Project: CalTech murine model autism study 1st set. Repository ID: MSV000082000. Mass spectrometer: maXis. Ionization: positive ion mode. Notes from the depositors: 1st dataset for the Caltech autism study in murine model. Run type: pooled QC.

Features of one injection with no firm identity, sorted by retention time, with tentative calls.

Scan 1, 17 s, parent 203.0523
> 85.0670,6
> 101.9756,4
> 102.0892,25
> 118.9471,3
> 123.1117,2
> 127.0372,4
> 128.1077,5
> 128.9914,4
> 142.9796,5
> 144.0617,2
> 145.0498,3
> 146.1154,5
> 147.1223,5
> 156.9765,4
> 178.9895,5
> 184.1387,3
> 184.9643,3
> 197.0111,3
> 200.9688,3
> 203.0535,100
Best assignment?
Ion formula probably C6H12NaO6+.

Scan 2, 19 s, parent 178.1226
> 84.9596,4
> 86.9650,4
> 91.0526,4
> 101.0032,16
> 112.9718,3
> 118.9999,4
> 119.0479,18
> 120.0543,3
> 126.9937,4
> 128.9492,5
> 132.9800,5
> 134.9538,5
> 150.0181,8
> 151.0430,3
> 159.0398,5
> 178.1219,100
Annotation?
Ion formula probably C11H16NO+.

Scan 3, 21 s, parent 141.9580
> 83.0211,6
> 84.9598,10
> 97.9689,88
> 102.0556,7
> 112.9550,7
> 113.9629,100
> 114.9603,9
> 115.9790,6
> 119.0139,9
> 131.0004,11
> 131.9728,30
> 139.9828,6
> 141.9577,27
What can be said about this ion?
Likely inorganic or metal-containing ion. (p = 0.80)

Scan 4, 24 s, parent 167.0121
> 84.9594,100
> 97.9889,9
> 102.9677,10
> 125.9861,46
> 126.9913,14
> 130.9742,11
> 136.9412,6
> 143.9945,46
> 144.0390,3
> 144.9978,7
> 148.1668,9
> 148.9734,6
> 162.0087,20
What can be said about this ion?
Likely inorganic or metal-containing ion. (p = 0.80)

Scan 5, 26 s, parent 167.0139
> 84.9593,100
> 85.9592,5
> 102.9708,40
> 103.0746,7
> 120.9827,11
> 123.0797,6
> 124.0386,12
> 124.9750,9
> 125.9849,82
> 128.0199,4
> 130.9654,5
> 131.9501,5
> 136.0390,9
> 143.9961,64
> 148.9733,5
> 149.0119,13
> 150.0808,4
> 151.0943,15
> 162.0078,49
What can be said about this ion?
Likely manganese adduct ion: MnC6H10NO+. (p = 0.63)

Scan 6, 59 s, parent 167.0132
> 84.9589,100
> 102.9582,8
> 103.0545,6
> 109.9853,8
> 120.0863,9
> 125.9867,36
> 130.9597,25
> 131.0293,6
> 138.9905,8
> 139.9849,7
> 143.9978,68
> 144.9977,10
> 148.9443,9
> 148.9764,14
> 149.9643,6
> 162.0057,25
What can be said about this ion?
Likely manganese adduct ion: MnC6H10NO+. (p = 0.63)

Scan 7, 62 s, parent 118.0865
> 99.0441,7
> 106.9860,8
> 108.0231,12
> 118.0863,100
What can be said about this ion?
Ion formula probably C5H12NO2+.

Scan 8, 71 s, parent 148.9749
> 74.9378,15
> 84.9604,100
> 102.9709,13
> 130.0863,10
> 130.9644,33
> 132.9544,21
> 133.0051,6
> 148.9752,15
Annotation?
Likely inorganic or metal-containing ion. (p = 0.80)
